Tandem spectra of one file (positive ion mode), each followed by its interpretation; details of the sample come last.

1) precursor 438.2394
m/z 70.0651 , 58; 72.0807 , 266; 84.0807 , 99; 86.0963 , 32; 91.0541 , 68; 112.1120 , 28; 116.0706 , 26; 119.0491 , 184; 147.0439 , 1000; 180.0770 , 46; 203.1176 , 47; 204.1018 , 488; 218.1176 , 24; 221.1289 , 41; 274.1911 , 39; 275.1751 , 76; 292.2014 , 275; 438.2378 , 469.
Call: [M+H]+ of C25H31N3O4; best candidate, uncertain: Dicoumaroyl Spermidine, O=C(C=Cc1ccc(O)cc1)NCCCCNCCCNC(=O)C=Cc1ccc(O)cc1. Estimated probability 0.53. Elutes at 235 s.
Peaks: m/z 438.2378 precursor; m/z 292.2014 C16H26N3O2+ loss of C9H6O2; m/z 275.1751 C16H23N2O2+ loss of C9H9NO2; m/z 221.1289 C12H17N2O2+; m/z 204.1018 C12H14NO2+; m/z 203.1176 C12H15N2O+; m/z 180.0770 C8H10N3O2+; m/z 147.0439 C9H7O2+; m/z 119.0491 C8H7O+; m/z 91.0541 C7H7+; m/z 84.0807 C5H10N+; m/z 72.0807 C4H10N+; m/z 70.0651 C4H8N+
Structure candidates for C25H31N3O4 [M+H]+, most likely first: 53% Dicoumaroyl Spermidine, O=C(C=Cc1ccc(O)cc1)NCCCCNCCCNC(=O)C=Cc1ccc(O)cc1; 9% O=C1CC(c2ccc(O)cc2)NCCCN(C(=O)C=Cc2ccc(O)cc2)CCCCN1; 3% O=C1CC(c2ccc(O)cc2)NCCCCN(C(=O)C=Cc2ccc(O)cc2)CCCN1 (in silico); 35% other

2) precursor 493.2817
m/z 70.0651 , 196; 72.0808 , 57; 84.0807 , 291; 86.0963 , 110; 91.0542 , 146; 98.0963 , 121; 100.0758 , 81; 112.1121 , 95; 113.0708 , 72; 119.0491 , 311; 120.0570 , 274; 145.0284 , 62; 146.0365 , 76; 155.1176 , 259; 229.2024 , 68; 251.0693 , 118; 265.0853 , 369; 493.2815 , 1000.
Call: Likely formula C28H36N4O4 ([M+H]+, ion C28H37N4O4+). Estimated probability 0.76. Elutes at 235 s.
Peaks: m/z 493.2815 precursor; m/z 265.0853 C17H13O3+; m/z 251.0693 C16H11O3+; m/z 229.2024 C11H25N4O+; m/z 155.1176 C8H15N2O+; m/z 146.0365 C9H6O2+•; m/z 145.0284 C9H5O2+; m/z 120.0570 C8H8O+•; m/z 119.0491 C8H7O+; m/z 113.0708 C5H9N2O+; m/z 112.1121 C7H14N+; m/z 100.0758 C5H10NO+; m/z 98.0963 C6H12N+; m/z 91.0542 C7H7+; m/z 86.0963 C5H12N+; m/z 84.0807 C5H10N+; m/z 72.0808 C4H10N+; m/z 70.0651 C4H8N+
Structure candidates for C28H36N4O4 [M+H]+, most likely first: 24% O=C1C2c3cc(ccc3OC2c2ccc(O)cc2)C2CC(O)=NCCCN1CCCCNCCCN2; 20% O=C1CC2NCCCNCCCCN(CCCN1)C(=O)C=Cc1ccc(O)c(c1)Oc1ccc2cc1; 6% O=C1CC2NCCCNCCCCN(CCCN1)C(=O)C1c3c(cccc32)OC1c1ccc(O)cc1; 3% O=C1CC2NCCCCNCCCN(CCCN1)C(=O)C1c3cc2ccc3OC1c1ccc(O)cc1; 47% other

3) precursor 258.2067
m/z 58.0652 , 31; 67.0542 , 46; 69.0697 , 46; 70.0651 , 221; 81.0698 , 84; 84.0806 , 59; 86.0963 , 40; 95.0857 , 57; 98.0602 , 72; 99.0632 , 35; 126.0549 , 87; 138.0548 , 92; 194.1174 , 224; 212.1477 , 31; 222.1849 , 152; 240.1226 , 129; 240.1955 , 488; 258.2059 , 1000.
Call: Likely formula C14H27NO3 ([M+H]+, ion C14H28NO3+). Estimated probability 0.77. Elutes at 236 s.
Peaks: m/z 258.2059 precursor; m/z 240.1955 C14H26NO2+ loss of H2O; m/z 222.1849 C14H24NO+ loss of 2 H2O; m/z 126.0549 C6H8NO2+ loss of C8H20O; m/z 98.0602 C5H8NO+ loss of C9H20O2; m/z 95.0857 C7H11+ loss of C7H17NO3; m/z 86.0963 C5H12N+ loss of C9H16O3; m/z 84.0806 C5H10N+ loss of C9H18O3; m/z 81.0698 C6H9+ loss of C8H19NO3; m/z 70.0651 C4H8N+ loss of C10H20O3; m/z 69.0697 C5H9+ loss of C9H19NO3; m/z 67.0542 C5H7+ loss of C9H21NO3; m/z 58.0652 C3H8N+
Structure candidates for C14H27NO3 [M+H]+, most likely first: 19% CC1NC(CCCCCCCC(=O)O)CCC1O; 81% other

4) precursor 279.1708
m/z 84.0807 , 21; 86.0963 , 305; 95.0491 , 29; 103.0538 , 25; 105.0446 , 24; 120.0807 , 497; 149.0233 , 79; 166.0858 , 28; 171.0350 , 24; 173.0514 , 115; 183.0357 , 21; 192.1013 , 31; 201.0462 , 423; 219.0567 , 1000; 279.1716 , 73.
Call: Tentative composition C15H23N2O3+. Elutes at 238 s.

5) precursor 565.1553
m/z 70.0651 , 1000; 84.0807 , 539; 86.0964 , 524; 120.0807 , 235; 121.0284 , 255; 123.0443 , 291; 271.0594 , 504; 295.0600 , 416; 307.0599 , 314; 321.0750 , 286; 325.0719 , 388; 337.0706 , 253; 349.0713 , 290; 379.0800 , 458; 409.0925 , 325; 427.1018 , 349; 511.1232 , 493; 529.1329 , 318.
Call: Losses from the precursor: 2 H2O to 529.1329, 3 H2O to 511.1232. Low-mass fragments fit 123.0443 C7H7O2+, 120.0807 C8H10N+, 86.0964 C5H12N+, 84.0807 C5H10N+, 70.0651 C4H8N+. Often a marker: 120.0807 (phenylalanine immonium), 86.0964 (leucine or isoleucine immonium), 84.0807 (lysine or pipecolate immonium); isomers are possible. Candidate ion formulas, none certain: C27H25N4O10+ (score 0.08, explains 100%). Elutes at 238 s.

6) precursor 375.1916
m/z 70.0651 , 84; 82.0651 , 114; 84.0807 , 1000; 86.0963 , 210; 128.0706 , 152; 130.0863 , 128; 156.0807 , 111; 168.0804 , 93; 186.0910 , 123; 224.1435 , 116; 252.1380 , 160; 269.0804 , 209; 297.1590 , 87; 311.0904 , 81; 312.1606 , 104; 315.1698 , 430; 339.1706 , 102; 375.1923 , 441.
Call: Likely formula C20H26N2O5 ([M+H]+, ion C20H27N2O5+). A better scan would help confirm this. Estimated probability 0.81. Elutes at 238 s.
Peaks: m/z 375.1923 precursor; m/z 339.1706 C20H23N2O3+ loss of 2 H2O; m/z 315.1698 C18H23N2O3+ loss of C2H4O2; m/z 297.1590 C18H21N2O2+ loss of C2H6O3; m/z 252.1380 C17H18NO+ loss of C3H9NO4; m/z 224.1435 C16H18N+ loss of C4H9NO5; m/z 186.0910 C12H12NO+ loss of C8H15NO4; m/z 168.0804 C12H10N+; m/z 156.0807 C11H10N+; m/z 130.0863 C6H12NO2+; m/z 128.0706 C6H10NO2+; m/z 86.0963 C5H12N+; m/z 84.0807 C5H10N+; m/z 82.0651 C5H8N+; m/z 70.0651 C4H8N+

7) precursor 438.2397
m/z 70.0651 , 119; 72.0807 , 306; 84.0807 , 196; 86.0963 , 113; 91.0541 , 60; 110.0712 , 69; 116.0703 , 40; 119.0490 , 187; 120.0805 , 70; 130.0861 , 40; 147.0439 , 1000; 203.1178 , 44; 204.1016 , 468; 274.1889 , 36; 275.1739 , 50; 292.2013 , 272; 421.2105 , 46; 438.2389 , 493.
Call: [M+H]+ of C25H31N3O4; best candidate, uncertain: Dicoumaroyl Spermidine, O=C(C=Cc1ccc(O)cc1)NCCCCNCCCNC(=O)C=Cc1ccc(O)cc1. Estimated probability 0.51. Elutes at 238 s.
Peaks: m/z 438.2389 precursor; m/z 421.2105 C25H29N2O4+ loss of NH3; m/z 292.2013 C16H26N3O2+ loss of C9H6O2; m/z 275.1739 C16H23N2O2+ loss of C9H9NO2; m/z 204.1016 C12H14NO2+; m/z 203.1178 C12H15N2O+; m/z 147.0439 C9H7O2+; m/z 120.0805 C8H10N+; m/z 119.0490 C8H7O+; m/z 116.0703 C5H10NO2+; m/z 110.0712 C5H8N3+; m/z 91.0541 C7H7+; m/z 86.0963 C5H12N+; m/z 84.0807 C5H10N+; m/z 72.0807 C4H10N+; m/z 70.0651 C4H8N+
Structure candidates for C25H31N3O4 [M+H]+, most likely first: 51% Dicoumaroyl Spermidine, O=C(C=Cc1ccc(O)cc1)NCCCCNCCCNC(=O)C=Cc1ccc(O)cc1; 9% O=C1CC(c2ccc(O)cc2)NCCCN(C(=O)C=Cc2ccc(O)cc2)CCCCN1; 3% O=C1CC(c2ccc(O)cc2)NCCCCN(C(=O)C=Cc2ccc(O)cc2)CCCN1 (in silico); 37% other

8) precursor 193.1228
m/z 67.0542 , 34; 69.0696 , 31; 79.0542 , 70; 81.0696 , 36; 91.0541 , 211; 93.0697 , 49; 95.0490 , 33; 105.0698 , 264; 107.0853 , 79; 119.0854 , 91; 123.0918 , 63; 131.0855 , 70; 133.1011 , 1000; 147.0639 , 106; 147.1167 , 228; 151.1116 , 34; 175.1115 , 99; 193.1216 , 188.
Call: Likely Jasmonic acid, CCC=CCC1C(=O)CCC1CC(=O)O (C12H18O3, [M+H-H2O]+). Estimated probability 0.76. Elutes at 240 s.
Peaks: m/z 193.1216 precursor; m/z 175.1115 C12H15O+ loss of H2O; m/z 147.1167 C11H15+ loss of CH2O2; m/z 133.1011 C10H13+ loss of C2H4O2; m/z 131.0855 C10H11+ loss of C2H6O2; m/z 119.0854 C9H11+ loss of C3H6O2; m/z 107.0853 C8H11+ loss of C4H6O2; m/z 105.0698 C8H9+ loss of C4H8O2; m/z 93.0697 C7H9+ loss of C5H8O2; m/z 91.0541 C7H7+ loss of C5H10O2; m/z 79.0542 C6H7+ loss of C6H10O2
Structure candidates for C12H18O3 [M+H-H2O]+, most likely first: 76% Jasmonic acid, CCC=CCC1C(=O)CCC1CC(=O)O; 24% other

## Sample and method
Sample origin: Mus musculus
Instrument: Q Exactive
This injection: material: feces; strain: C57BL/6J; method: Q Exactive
Data set: Hyperglycemic Gut Antibiotic Resilience
